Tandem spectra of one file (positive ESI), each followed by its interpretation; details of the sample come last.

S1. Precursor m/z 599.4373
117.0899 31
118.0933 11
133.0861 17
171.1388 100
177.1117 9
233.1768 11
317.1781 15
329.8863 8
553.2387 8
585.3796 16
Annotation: Tentative composition C30H63O11+. Eluted at 298 s.

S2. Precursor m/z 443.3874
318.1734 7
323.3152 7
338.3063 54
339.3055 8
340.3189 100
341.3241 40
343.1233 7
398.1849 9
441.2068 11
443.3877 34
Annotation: Tentative composition C30H51O2+. Some main peaks are unassigned, so the spectrum may be mixed. Eluted at 298 s.

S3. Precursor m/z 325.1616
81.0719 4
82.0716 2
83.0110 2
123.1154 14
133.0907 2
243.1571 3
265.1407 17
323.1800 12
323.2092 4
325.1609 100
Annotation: Tentative composition C15H26NaO6+. This scan alone may not settle the call. Eluted at 299 s.

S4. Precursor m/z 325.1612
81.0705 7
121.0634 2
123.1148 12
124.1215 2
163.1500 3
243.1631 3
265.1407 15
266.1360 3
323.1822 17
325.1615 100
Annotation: Tentative composition C15H26NaO6+. This scan alone may not settle the call. Eluted at 300 s.

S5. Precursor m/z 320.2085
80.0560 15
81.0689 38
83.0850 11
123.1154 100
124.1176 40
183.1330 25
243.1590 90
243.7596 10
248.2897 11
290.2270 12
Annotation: Tentative composition C15H30NO6+. This scan alone may not settle the call. Eluted at 301 s.

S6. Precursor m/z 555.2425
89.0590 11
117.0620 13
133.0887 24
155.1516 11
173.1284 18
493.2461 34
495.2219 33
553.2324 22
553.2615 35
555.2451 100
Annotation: Losses from the precursor: C2H4O2 to 495.2219. Small ions: 89.0590 C4H9O2+. Eluted at 303 s.

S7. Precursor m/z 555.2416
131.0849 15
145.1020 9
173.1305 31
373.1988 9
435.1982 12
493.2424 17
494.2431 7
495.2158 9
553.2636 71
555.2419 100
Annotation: Tentative composition C25H40NaO12+. This ion alone may not settle the call. Eluted at 305 s.
Annotated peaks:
555.2419 = C25H40NaO12+ (precursor)
495.2158 = C23H36NaO10+ loss of C2H4O2
493.2424 = C24H38NaO9+ loss of CH2O3
131.0849 = C10H11+

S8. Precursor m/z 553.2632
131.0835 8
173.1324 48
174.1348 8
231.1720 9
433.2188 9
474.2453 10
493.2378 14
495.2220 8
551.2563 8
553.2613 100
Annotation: Likely formula C26H42O11 ([M+Na]+, ion C26H42NaO11+). Eluted at 306 s.
Annotated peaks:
493.2378 = C24H38NaO9+ loss of C2H4O2
231.1720 = C14H24NaO+
173.1324 = C13H17+

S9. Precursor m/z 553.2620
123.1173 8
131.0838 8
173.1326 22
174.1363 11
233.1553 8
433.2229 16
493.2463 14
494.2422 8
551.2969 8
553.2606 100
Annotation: Tentative composition C26H42NaO11+. This scan alone may not settle the call. Eluted at 306 s.

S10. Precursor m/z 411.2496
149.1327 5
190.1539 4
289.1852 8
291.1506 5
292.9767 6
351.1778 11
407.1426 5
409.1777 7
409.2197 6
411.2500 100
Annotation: Tentative composition C24H36NaO4+. This scan alone may not settle the call. Eluted at 307 s.

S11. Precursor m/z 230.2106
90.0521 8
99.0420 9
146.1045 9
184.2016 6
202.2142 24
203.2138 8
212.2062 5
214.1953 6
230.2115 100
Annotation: Tentative composition C13H28NO2+. Eluted at 308 s.

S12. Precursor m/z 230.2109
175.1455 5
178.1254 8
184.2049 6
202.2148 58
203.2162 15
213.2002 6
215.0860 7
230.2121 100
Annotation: The ion is C13H28NO2+. This scan alone may not settle the call. Eluted at 308 s.

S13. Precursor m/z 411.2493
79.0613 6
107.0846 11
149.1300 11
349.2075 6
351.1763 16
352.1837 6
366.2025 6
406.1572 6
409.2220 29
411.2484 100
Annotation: Tentative composition C24H36NaO4+. This scan alone may not settle the call. Eluted at 308 s.

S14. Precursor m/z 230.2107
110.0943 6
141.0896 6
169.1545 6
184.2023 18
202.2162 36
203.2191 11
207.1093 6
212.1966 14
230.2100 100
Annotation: The ion is C13H28NO2+. This scan alone may not settle the call. Eluted at 309 s.

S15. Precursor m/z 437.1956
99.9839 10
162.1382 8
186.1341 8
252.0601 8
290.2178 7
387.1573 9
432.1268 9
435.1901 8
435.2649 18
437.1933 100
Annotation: Tentative composition C24H30NaO6+. This scan alone may not settle the call. Eluted at 311 s.

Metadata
Organism: Homo sapiens
Instrument: maXis
Study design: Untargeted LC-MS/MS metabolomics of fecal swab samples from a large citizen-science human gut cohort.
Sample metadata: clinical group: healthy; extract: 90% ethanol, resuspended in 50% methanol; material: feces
Data set: AmericanGut3K dataset
Keywords: Fecal
MassIVE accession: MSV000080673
